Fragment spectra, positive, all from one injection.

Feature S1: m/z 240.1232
major, 30-100%: m/z 93.037 108.045 [C6H6NO+] 126.055 [C6H8NO2+] 223.109 240.123 [C12H18NO4+ (precursor)]
moderate, 5-30%: m/z 69.071 [C5H9+] 75.027 81.034 [C5H5O+] 85.029 [C4H5O2+] 87.045 [C4H7O2+] 96.081 [C6H10N+] 97.029 [C5H5O2+] 109.029 [C6H5O2+] 127.040 [C6H7O3+] 127.058 162.092 [C10H12NO+] 180.102 [C10H14NO2+] 187.060 205.070 206.081 [C11H12NO3+] 223.144 224.092 [C11H14NO4+]
Assignment: Ion formula probably C12H18NO4+. RT = 4.2 min

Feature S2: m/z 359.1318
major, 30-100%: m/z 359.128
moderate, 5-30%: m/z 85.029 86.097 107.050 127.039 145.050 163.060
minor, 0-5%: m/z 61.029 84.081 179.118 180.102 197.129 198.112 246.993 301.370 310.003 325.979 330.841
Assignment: Low-mass fragments fit 127.039 C6H7O3+, 107.050 C7H7O+, 86.097 C5H12N+, 85.029 C4H5O2+, 84.081 C5H10N+, 61.029 C2H5O2+. Commonly read as 86.097 (leucine or isoleucine immonium), 84.081 (lysine or pipecolate immonium), though other structures fit. No confident formula. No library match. RT = 4.3 min

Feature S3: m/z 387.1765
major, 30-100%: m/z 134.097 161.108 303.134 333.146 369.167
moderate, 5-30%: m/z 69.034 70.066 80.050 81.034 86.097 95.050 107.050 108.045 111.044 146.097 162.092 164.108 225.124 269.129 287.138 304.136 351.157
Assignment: Precursor loses H2O to 369.167, 3 H2O to 333.146. Low-mass fragments fit 164.108 C10H14NO+, 162.092 C10H12NO+, 161.108 C10H13N2+, 146.097 C10H12N+, 134.097 C9H12N+, 111.044 C6H7O2+, 108.045 C6H6NO+, 107.050 C7H7O+, 95.050 C6H7O+, 86.097 C5H12N+, 81.034 C5H5O+, 80.050 C5H6N+, 70.066 C4H8N+, 69.034 C4H5O+. Commonly read as 70.066 (proline immonium), though other structures fit. No confident formula. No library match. RT = 4.3 min

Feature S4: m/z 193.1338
major, 30-100%: m/z 84.081 [C5H10N+] 98.061 [C5H8NO+] 110.061 [C6H8NO+] 135.044 176.107 [C11H14NO+] 193.134 [C11H17N2O+ (precursor)]
moderate, 5-30%: m/z 58.066 [C3H8N+] 69.034 [C4H5O+] 70.066 [C4H8N+] 80.050 [C5H6N+] 107.049 [C7H7O+] 108.045 [C6H6NO+] 111.064 120.081 [C8H10N+] 124.076 [C7H10NO+] 134.060 [C8H8NO+] 148.039 148.076 [C9H10NO+] 150.055 165.055 166.087 176.071
Assignment: C11H17N2O+; most likely C11H16N2O as [M+H]+. No structure assigned. Class: Pyridines and derivatives. RT = 4.3 min.
Possible structures for C11H16N2O [M+H]+ (probability): Pozanicline, Cc1ncccc1OCC1CCCN1, p=10%; other, p=90%

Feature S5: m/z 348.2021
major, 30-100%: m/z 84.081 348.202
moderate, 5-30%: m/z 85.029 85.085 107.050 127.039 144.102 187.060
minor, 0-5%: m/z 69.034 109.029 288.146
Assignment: Ranked ion formulas (unconfirmed): C16H30NO7+, score 0.83. Under C16H30NO7+: peaks explained: 288.146 C13H22NO6+, 187.060 C8H11O5+, 127.039 C6H7O3+, 107.050 C7H7O+, 85.029 C4H5O2+. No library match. RT = 4.3 min

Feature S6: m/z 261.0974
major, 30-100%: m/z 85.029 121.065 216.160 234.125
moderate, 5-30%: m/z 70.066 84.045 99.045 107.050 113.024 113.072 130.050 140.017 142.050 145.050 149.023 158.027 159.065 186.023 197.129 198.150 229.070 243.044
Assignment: Low-mass fragments fit 145.050 C6H9O4+, 142.050 C6H8NO3+, 130.050 C5H8NO3+, 121.065 C8H9O+, 113.072 C5H9N2O+, 113.024 C5H5O3+, 107.050 C7H7O+, 99.045 C5H7O2+, 85.029 C4H5O2+, 84.045 C4H6NO+, 70.066 C4H8N+. Commonly read as 70.066 (proline immonium), though other structures fit. No confident formula. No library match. RT = 4.3 min

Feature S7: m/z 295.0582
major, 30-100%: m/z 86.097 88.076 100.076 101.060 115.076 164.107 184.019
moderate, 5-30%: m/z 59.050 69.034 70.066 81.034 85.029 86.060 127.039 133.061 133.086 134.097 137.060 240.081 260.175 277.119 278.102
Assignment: Low-mass fragments fit 134.097 C9H12N+, 127.039 C6H7O3+, 115.076 C6H11O2+, 101.060 C5H9O2+, 100.076 C5H10NO+, 88.076 C4H10NO+, 86.097 C5H12N+, 86.060 C4H8NO+, 85.029 C4H5O2+, 81.034 C5H5O+, 69.034 C4H5O+. Commonly read as 86.097 (leucine or isoleucine immonium), though other structures fit. No confident formula. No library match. RT = 4.3 min

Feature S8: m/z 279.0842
major, 30-100%: m/z 149.024 [C8H5O3+] 279.084 [C12H16NaO6+ (precursor)]
moderate, 5-30%: m/z 57.071 [C4H9+] 137.060 [C8H9O2+] 150.027
minor, 0-5%: m/z 144.102 167.034
Assignment: [M+Na]+ of C12H16O6; probably phenylglucoside, OCC1OC(Oc2ccccc2)C(O)C(O)C1O or a near isomer. This ion alone may not settle the call. RT = 4.3 min

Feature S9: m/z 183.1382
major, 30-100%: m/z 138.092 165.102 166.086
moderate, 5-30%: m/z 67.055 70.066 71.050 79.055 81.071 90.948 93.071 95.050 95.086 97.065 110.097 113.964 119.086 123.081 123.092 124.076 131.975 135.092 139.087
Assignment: Low-mass fragments fit 138.092 C8H12NO+, 124.076 C7H10NO+, 123.092 C7H11N2+, 123.081 C8H11O+, 110.097 C7H12N+, 97.065 C6H9O+, 95.086 C7H11+, 95.050 C6H7O+, 93.071 C7H9+, 81.071 C6H9+, 79.055 C6H7+, 71.050 C4H7O+, 67.055 C5H7+. No confident formula. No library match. RT = 4.3 min

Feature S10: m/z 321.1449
major, 30-100%: m/z 137.060 [C8H9O2+] 321.145 [C16H21N2O5+ (precursor)]
moderate, 5-30%: m/z 107.050 [C7H7O+] 173.071 [C10H9N2O+] 186.113 [C9H16NO3+] 202.110 [C12H14N2O+•] 217.097 244.121 257.130 [C15H17N2O2+] 267.114 [C16H15N2O2+] 275.140 [C15H19N2O3+] 280.087 285.122 290.127 [C15H18N2O4+•] 303.132
minor, 0-5%: m/z 70.066 [C4H8N+] 95.086 [C7H11+] 160.062 [C6H10NO4+] 203.117 215.102 262.131 304.138
Assignment: Ion formula probably C16H21N2O5+. RT = 4.4 min

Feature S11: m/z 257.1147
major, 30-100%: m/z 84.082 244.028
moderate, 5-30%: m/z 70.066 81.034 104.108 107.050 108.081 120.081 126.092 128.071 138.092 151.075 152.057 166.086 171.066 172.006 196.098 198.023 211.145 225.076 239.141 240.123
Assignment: Low-mass fragments fit 171.066 C8H11O4+, 138.092 C8H12NO+, 128.071 C6H10NO2+, 126.092 C7H12NO+, 120.081 C8H10N+, 108.081 C7H10N+, 107.050 C7H7O+, 104.108 C5H14NO+, 84.082 C5H10N+, 81.034 C5H5O+. Commonly read as 84.082 (lysine or pipecolate immonium), though other structures fit. No confident formula. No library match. RT = 4.4 min

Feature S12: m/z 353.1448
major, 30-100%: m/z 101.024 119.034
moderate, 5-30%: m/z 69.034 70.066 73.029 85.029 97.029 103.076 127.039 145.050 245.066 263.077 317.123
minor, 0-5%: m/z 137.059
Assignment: Low-mass fragments fit 127.039 C6H7O3+, 119.034 C4H7O4+, 103.076 C5H11O2+, 101.024 C4H5O3+, 97.029 C5H5O2+, 85.029 C4H5O2+, 73.029 C3H5O2+, 70.066 C4H8N+, 69.034 C4H5O+. No confident formula. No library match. RT = 4.4 min

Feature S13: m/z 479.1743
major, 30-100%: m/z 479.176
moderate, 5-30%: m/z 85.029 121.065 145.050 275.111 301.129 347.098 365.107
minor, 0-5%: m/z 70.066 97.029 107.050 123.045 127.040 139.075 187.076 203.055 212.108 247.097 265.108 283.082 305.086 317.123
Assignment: Precursor loses C6H10O5 to 317.123. Low-mass fragments fit 145.050 C6H9O4+, 127.040 C6H7O3+, 123.045 C7H7O2+, 121.065 C8H9O+, 107.050 C7H7O+, 97.029 C5H5O2+, 85.029 C4H5O2+. No confident formula. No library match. RT = 4.4 min

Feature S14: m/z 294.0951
major, 30-100%: m/z 294.096 [C12H17NNaO6+ (precursor)]
moderate, 5-30%: m/z 81.034 [C5H5O+] 85.029 [C4H5O2+] 108.045 [C6H6NO+] 124.040 [C6H6NO2+] 127.040 [C6H7O3+]
minor, 0-5%: m/z 69.034 [C4H5O+] 70.066 [C4H8N+] 86.097 [C5H12N+] 87.045 [C4H7O2+] 97.029 [C5H5O2+] 107.049 [C7H7O+] 109.029 [C6H5O2+] 122.060 [C7H8NO+] 134.061 [C8H8NO+] 136.076 [C8H10NO+] 145.050 [C6H9O4+] 150.027 187.060 [C8H11O5+] 205.070 277.083 277.156
Assignment: Ion formula probably C12H17NNaO6+. This ion alone may not settle the call. RT = 4.4 min

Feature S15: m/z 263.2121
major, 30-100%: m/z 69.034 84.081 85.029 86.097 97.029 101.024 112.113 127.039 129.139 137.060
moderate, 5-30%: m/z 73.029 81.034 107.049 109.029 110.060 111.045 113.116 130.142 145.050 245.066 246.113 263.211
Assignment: Low-mass fragments fit 129.139 C7H17N2+, 112.113 C7H14N+, 110.060 C6H8NO+, 107.049 C7H7O+, 86.097 C5H12N+, 84.081 C5H10N+, 81.034 C5H5O+. Commonly read as 86.097 (leucine or isoleucine immonium), 84.081 (lysine or pipecolate immonium), though other structures fit. No confident formula. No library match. RT = 4.4 min

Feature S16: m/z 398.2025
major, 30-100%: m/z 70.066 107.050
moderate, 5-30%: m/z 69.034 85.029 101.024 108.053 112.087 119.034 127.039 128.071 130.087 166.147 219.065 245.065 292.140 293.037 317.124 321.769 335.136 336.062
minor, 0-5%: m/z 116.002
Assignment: Ranked ion formulas (unconfirmed): C16H32NO10+, score 0.69. Under C16H32NO10+: main product ions: 317.124 C14H21O8+, 292.140 C12H22NO7+, 127.039 C6H7O3+, 119.034 C4H7O4+, 107.050 C7H7O+, 101.024 C4H5O3+, 85.029 C4H5O2+, 69.034 C4H5O+. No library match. RT = 4.4 min

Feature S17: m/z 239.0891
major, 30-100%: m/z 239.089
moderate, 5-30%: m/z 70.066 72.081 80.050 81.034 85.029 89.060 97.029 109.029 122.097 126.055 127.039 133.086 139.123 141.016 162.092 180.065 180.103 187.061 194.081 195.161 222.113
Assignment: Low-mass fragments fit 162.092 C10H12NO+, 133.086 C6H13O3+, 127.039 C6H7O3+, 97.029 C5H5O2+, 89.060 C4H9O2+, 85.029 C4H5O2+, 81.034 C5H5O+, 72.081 C4H10N+, 70.066 C4H8N+. Commonly read as 133.086 (polyethylene glycol unit), 89.060 (polyethylene glycol unit), 70.066 (proline immonium), though other structures fit. No confident formula. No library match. RT = 4.4 min

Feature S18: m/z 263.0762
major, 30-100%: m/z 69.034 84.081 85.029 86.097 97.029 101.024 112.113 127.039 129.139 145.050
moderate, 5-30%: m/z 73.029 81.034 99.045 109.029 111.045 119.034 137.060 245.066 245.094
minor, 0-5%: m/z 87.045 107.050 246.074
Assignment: Precursor loses H2O to 245.066, C6H10O5 to 101.024. Low-mass fragments fit 127.039 C6H7O3+, 111.045 C6H7O2+, 109.029 C6H5O2+, 101.024 C4H5O3+, 99.045 C5H7O2+, 97.029 C5H5O2+, 85.029 C4H5O2+, 84.081 C5H10N+, 81.034 C5H5O+, 73.029 C3H5O2+, 69.034 C4H5O+. Commonly read as 84.081 (lysine or pipecolate immonium), though other structures fit. No confident formula. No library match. RT = 4.4 min

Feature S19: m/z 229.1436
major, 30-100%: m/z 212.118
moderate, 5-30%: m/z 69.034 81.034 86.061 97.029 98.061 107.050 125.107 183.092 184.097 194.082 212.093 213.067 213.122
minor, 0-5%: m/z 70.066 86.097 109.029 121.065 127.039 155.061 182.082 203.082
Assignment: Ion formula probably C12H21O4+. This spectrum alone may not be enough to confirm it. RT = 4.5 min

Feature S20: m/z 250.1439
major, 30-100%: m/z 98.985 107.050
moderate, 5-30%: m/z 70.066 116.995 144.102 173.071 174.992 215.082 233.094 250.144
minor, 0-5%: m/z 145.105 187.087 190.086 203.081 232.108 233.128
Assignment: Ion formula probably C14H20NO3+. Much of the strong signal is not assigned to this ion. RT = 4.5 min

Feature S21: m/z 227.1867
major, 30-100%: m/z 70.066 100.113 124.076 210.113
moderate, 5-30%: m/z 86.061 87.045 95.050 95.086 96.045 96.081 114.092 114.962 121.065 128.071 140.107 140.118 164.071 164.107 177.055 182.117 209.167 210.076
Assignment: Low-mass fragments fit 140.118 C7H14N3+, 140.107 C8H14NO+, 124.076 C7H10NO+, 114.092 C6H12NO+, 100.113 C6H14N+, 96.081 C6H10N+, 96.045 C5H6NO+, 86.061 C4H8NO+. No confident formula. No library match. RT = 4.5 min

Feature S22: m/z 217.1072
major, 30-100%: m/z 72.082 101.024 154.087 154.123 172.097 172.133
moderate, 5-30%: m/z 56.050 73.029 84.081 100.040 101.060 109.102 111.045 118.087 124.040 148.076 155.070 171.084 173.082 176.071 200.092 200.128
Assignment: Ion formula probably C10H17O5+. This spectrum alone may not be enough to confirm it. Much of the strong signal is not assigned to this ion. RT = 4.5 min

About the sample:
Species: Cyrtopodium glutiniferum
Mass spectrometer: Q Exactive Plus
Preparation in this study: Orchid extracts analysed on a Q Exactive Plus mass spectrometer.
Project: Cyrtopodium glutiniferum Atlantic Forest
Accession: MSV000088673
